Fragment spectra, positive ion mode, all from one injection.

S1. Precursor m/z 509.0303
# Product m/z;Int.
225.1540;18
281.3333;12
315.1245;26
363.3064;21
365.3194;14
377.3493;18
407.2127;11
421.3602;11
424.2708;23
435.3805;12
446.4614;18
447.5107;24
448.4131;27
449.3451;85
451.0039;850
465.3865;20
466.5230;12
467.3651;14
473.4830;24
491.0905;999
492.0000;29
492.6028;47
Reads as inorganic or metal-containing ion. A better scan would help confirm this. Confidence 0.78. Retention 76.7 min.

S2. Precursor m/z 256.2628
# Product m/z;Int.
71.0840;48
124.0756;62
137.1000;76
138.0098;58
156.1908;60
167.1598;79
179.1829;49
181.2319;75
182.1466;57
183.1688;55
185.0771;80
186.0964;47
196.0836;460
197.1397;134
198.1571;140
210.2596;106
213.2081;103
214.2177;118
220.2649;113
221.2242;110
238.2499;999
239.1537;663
Ion formula probably C16H34NO+. Retention 76.6 min.

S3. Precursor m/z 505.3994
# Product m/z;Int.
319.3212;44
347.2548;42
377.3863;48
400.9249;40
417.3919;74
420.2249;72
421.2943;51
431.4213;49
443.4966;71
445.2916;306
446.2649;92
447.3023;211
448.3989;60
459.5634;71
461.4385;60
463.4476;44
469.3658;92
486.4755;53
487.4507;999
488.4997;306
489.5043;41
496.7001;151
Ion formula probably C30H53N2O4+. A better scan would help confirm this. Some main peaks are unassigned, so the spectrum may be mixed. Retention 77.2 min.

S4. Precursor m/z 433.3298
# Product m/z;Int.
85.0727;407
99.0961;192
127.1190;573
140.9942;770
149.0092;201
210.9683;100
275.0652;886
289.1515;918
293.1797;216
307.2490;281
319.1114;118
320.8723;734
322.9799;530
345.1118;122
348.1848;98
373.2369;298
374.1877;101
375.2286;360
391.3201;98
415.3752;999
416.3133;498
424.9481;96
Ion formula probably C27H45O4+. Some main peaks are unassigned, so the spectrum may be mixed. Retention 76.9 min.

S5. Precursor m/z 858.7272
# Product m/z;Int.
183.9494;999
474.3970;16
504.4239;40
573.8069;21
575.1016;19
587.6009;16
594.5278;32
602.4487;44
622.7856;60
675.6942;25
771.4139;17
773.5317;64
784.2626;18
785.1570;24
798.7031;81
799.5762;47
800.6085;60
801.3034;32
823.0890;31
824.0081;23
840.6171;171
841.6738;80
Ion formula probably C50H101NO7P+. This ion alone may not settle the call. Some main peaks are unassigned, so the spectrum may be mixed. Retention 77.2 min.

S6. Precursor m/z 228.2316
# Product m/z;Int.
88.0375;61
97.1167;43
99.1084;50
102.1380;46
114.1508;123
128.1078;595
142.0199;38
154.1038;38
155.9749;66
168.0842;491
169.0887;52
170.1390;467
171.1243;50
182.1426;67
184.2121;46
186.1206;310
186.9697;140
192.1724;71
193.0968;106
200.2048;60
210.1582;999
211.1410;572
Ion formula probably C14H30NO+. Some main peaks are unassigned, so the spectrum may be mixed. Retention 76.8 min.

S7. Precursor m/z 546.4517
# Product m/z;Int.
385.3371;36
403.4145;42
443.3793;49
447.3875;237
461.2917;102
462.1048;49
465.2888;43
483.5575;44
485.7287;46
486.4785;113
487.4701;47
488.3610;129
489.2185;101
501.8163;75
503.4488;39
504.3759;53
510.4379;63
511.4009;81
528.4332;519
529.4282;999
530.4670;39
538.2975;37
Ion formula probably C34H60NO4+. A better scan would help confirm this. Retention 76.9 min.

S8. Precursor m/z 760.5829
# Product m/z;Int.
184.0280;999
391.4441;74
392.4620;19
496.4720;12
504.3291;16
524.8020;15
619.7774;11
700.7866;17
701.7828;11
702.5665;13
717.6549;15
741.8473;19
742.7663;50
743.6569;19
Ion formula probably C42H83NO8P+. Likely class: Glycerophospholipids. Confidence 0.89. Retention 77.0 min.
Annotated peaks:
- 184.0280 C8H9O3P+•

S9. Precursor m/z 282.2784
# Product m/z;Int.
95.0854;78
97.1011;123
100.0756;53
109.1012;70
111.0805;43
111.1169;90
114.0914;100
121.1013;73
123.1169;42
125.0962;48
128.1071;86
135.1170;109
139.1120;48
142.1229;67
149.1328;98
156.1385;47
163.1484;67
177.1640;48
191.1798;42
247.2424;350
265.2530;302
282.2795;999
Tentatively the lipid FA 18:1 amide (C18H35NO, [M+H]+). Confidence 0.61. Retention 76.4 min.
Annotated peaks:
- 282.2795 C18H36NO+ precursor
- 265.2530 C18H33O+ loss of NH3
- 247.2424 C18H31+ loss of H2O + NH3
- 156.1385 C9H18NO+ loss of C9H18
- 149.1328 C11H17+ loss of C7H19NO
- 142.1229 C8H16NO+ loss of C10H20
- 139.1120 C9H15O+ loss of C9H21N
- 135.1170 C10H15+ loss of C8H21NO
- 128.1071 C7H14NO+ loss of C11H22
- 125.0962 C8H13O+ loss of C10H23N
- 123.1169 C9H15+ loss of C9H21NO
- 121.1013 C9H13+ loss of C9H23NO
- 114.0914 C6H12NO+ loss of C12H24
- 111.1169 C8H15+ loss of C10H21NO
- 111.0805 C7H11O+ loss of C11H25N
- 109.1012 C8H13+ loss of C10H23NO
- 100.0756 C5H10NO+ loss of C13H26
- 97.1011 C7H13+ loss of C11H23NO
- 95.0854 C7H11+ loss of C11H25NO

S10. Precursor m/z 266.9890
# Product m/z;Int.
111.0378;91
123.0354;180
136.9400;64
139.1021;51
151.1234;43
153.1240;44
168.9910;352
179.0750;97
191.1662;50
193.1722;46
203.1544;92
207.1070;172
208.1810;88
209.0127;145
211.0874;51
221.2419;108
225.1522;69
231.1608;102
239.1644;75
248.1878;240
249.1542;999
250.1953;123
Reads as inorganic or metal-containing ion. A better scan would help confirm this. Confidence 0.78. Retention 77.1 min.

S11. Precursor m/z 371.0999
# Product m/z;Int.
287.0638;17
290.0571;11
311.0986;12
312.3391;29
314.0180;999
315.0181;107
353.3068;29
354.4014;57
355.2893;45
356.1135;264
Reads as siloxane background ion. A better scan would help confirm this. Confidence 0.93. Retention 77.4 min.

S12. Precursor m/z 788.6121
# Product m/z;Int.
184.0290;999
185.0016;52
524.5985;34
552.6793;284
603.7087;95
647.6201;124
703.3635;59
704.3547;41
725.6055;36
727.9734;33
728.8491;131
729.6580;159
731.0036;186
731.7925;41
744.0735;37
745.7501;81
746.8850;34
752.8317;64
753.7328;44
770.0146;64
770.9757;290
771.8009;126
Ion formula probably C44H87NO8P+. A better scan would help confirm this. Retention 77.5 min.

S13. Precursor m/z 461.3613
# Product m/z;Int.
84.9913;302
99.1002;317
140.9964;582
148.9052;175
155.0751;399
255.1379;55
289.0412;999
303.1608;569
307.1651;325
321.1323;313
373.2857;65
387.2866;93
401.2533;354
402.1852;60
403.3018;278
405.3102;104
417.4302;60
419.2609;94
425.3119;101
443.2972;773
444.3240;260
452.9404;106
Ion formula probably C29H49O4+. A better scan would help confirm this. Some main peaks are unassigned, so the spectrum may be mixed. Retention 76.7 min.

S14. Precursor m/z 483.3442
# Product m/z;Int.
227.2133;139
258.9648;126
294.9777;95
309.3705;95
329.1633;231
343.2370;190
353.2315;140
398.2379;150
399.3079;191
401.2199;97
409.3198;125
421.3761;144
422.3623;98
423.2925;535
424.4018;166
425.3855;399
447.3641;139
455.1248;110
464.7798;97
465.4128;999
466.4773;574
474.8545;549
Ion formula probably C29H48NaO4+. This ion alone may not settle the call. Retention 77.0 min.

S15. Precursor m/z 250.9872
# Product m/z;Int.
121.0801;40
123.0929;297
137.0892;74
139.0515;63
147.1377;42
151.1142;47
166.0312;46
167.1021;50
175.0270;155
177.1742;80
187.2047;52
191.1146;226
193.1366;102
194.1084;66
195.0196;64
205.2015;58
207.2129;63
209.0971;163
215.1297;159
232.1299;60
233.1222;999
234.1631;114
Reads as inorganic or metal-containing ion. A better scan would help confirm this. Confidence 0.78. Retention 77.3 min.

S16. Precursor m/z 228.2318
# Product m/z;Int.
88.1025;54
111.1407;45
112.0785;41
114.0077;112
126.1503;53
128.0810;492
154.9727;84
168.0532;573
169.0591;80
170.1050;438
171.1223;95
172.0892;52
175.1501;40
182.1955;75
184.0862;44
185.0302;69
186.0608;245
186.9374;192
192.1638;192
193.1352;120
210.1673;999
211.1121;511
Ion formula probably C14H30NO+. A better scan would help confirm this. Some main peaks are unassigned, so the spectrum may be mixed. Retention 77.8 min.

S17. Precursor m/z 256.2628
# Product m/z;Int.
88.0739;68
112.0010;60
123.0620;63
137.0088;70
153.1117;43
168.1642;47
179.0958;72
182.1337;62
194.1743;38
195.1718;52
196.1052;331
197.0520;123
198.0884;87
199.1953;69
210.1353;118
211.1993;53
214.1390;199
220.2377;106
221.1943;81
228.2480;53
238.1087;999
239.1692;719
Ion formula probably C16H34NO+. Some main peaks are unassigned, so the spectrum may be mixed. Retention 77.6 min.

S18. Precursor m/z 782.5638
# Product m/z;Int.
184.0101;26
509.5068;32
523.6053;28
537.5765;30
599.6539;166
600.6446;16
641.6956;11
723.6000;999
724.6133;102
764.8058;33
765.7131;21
Composition C42H82NNaO8P+; not identified further. A better scan would help confirm this. Retention 76.6 min.

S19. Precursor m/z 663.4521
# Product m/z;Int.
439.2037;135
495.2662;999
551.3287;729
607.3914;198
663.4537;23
Tentatively Tris(2,4-di-tert-butylphenyl)phosphate, CC(C)(C)c1ccc(OP(=O)(Oc2ccc(C(C)(C)C)cc2C(C)(C)C)Oc2ccc(C(C)(C)C)cc2C(C)(C)C)c(C(C)(C)C)c1 (C42H63O4P, [M+H]+). Likely class: Organic phosphoric acids and derivatives. Confidence 0.54. Retention 77.0 min.
Annotated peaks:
- 663.4537 C42H64O4P+ precursor
- 607.3914 C38H56O4P+ loss of C4H8
- 551.3287 C34H48O4P+ loss of C8H16
- 495.2662 C30H40O4P+ loss of C12H24
- 439.2037 C26H32O4P+
Chance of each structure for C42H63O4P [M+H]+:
- Tris(2,4-di-tert-butylphenyl)phosphate, CC(C)(C)c1ccc(OP(=O)(Oc2ccc(C(C)(C)C)cc2C(C)(C)C)Oc2ccc(C(C)(C)C)cc2C(C)(C)C)c(C(C)(C)C)c1: 54%
- tris(3,5-ditert-butylphenyl) phosphate, CC(C)(C)c1cc(OP(=O)(Oc2cc(C(C)(C)C)cc(C(C)(C)C)c2)Oc2cc(C(C)(C)C)cc(C(C)(C)C)c2)cc(C(C)(C)C)c1: 4%
- none of these: 42%

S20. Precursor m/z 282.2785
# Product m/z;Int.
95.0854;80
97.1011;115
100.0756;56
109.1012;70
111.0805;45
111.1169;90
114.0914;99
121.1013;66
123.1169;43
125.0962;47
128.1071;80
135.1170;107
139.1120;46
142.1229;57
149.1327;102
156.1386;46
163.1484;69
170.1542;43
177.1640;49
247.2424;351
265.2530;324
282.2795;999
Tentatively the lipid FA 18:1 amide (C18H35NO, [M+H]+). Confidence 0.61. Retention 77.4 min.
Annotated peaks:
- 282.2795 C18H36NO+ precursor
- 265.2530 C18H33O+ loss of NH3
- 247.2424 C18H31+ loss of H2O + NH3
- 170.1542 C10H20NO+ loss of C8H16
- 156.1386 C9H18NO+ loss of C9H18
- 149.1327 C11H17+ loss of C7H19NO
- 142.1229 C8H16NO+ loss of C10H20
- 139.1120 C9H15O+ loss of C9H21N
- 135.1170 C10H15+ loss of C8H21NO
- 128.1071 C7H14NO+ loss of C11H22
- 125.0962 C8H13O+ loss of C10H23N
- 123.1169 C9H15+ loss of C9H21NO
- 121.1013 C9H13+ loss of C9H23NO
- 114.0914 C6H12NO+ loss of C12H24
- 111.1169 C8H15+ loss of C10H21NO
- 111.0805 C7H11O+ loss of C11H25N
- 109.1012 C8H13+ loss of C10H23NO
- 100.0756 C5H10NO+ loss of C13H26
- 97.1011 C7H13+ loss of C11H23NO
- 95.0854 C7H11+ loss of C11H25NO

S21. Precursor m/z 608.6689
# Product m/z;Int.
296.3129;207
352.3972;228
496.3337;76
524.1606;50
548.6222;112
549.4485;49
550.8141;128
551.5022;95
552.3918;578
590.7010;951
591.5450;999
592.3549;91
Reads as inorganic or metal-containing ion. Confidence 0.80. Retention 77.3 min.

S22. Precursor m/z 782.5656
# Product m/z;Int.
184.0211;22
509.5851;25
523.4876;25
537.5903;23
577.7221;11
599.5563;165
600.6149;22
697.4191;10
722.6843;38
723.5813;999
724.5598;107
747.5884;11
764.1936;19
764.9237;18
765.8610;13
Ion formula probably C42H82NNaO8P+. Retention 77.6 min.

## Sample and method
Source: Homo sapiens
MS platform: LTQ Orbitrap Velos
Sample metadata: method: lipidomics, positive mode; time: 12 hours; material: Calu-3 2B4 cells; treatment: MERS-CoV delta16 mutant infection
Project: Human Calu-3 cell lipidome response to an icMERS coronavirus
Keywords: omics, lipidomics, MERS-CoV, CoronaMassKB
